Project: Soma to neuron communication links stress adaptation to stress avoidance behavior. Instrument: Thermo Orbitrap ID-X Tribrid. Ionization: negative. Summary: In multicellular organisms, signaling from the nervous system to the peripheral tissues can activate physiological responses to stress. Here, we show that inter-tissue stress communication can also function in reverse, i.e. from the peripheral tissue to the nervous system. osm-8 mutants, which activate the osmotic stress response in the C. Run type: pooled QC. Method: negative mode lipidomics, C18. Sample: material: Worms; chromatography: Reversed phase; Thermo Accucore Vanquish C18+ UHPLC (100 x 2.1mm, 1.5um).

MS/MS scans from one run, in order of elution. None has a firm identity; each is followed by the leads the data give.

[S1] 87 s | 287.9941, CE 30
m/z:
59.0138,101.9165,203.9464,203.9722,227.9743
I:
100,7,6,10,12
Neutral losses: C2H4O2 to 227.9743. No formula scored well. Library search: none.

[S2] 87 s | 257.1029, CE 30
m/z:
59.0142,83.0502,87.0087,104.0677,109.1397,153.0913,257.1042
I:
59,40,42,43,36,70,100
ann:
C2H3O2- loss of C10H14O4,C5H7O- loss of C7H10O5,C3H3O3- loss of C9H14O3,-,-,C9H13O2- loss of C3H4O4,precursor
Ion formula probably C12H17O6-. (p = 0.74) The spectrum may be mixed.

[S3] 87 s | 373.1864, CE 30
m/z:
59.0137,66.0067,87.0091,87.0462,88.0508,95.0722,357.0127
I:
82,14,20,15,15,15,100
Ion formula probably C18H29O8-. A better scan would help confirm this. The spectrum may be mixed.

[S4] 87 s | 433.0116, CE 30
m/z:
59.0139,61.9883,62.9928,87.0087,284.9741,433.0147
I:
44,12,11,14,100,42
No formula scored well. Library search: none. The spectrum may be mixed.

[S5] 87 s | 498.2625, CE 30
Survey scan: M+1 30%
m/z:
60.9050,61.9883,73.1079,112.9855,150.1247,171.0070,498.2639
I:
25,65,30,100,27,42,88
Ion formula probably C25H41NO7P-. A better scan would help confirm this.

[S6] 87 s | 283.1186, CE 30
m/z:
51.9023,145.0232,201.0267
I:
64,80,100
Ion formula C14H19O6-; adduct and structure open. A better scan would help confirm this. The spectrum may be mixed.

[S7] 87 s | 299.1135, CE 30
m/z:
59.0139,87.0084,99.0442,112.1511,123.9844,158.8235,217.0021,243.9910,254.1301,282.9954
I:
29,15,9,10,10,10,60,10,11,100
No formula scored well. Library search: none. The spectrum may be mixed.

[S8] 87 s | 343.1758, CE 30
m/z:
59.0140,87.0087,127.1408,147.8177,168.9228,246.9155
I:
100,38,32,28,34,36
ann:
C2H3O2-,C3H3O3-,-,-,-,-
Ion formula probably C17H27O7-. (p = 0.78) The spectrum may be mixed.

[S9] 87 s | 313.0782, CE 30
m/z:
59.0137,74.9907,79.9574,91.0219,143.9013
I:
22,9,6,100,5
Candidate ion formulas, none certain: C11H21O6S2- (score 0.81, explains 90%). If right, neutral C11H22O6S2, [M-H]-. Assuming C11H21O6S2-: assigned ions: 91.0219 C3H7OS-, 74.9907 C2H3OS-, 59.0137 C2H3O2-. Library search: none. The spectrum may be mixed.

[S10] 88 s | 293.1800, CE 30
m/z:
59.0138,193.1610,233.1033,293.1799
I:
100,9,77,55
Likely magnesium adduct ion: MgC16H29OS-. (p = 0.56) The spectrum may be mixed.

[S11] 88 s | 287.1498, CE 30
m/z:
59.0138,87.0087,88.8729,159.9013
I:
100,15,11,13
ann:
C2H3O2-,C3H3O3-,-,-
C14H23O6-; most likely C14H24O6 as [M-H]-. No structure assigned. (p = 0.75) The spectrum may be mixed.

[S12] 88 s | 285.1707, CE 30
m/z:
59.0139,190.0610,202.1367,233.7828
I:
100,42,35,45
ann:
C2H3O2-,-,C14H18O-•,-
Ion formula probably C15H25O5-. A better scan would help confirm this. (p = 0.89) The spectrum may be mixed.

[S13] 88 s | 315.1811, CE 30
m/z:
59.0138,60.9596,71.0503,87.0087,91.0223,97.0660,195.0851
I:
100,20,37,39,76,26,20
No formula scored well. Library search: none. The spectrum may be mixed.

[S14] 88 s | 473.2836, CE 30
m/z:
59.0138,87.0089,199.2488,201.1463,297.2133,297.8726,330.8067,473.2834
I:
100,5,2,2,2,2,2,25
Candidate ion formulas, none certain: C27H41N2O3S- (score 0.49, explains 71%). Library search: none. The spectrum may be mixed.

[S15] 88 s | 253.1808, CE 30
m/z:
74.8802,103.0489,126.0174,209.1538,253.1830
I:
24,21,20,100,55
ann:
-,-,-,C13H21O2- loss of C2H4O,precursor
C15H25O3-; most likely C15H26O3 as [M-H]-. No structure assigned. (p = 0.73) The spectrum may be mixed.
Possible structures for C15H26O3 [M-H]- (probability): 18% Gloeosteretriol, CC1C(O)CC2(O)CC3(O)CC(C)(C)CC3C12C; 82% something else
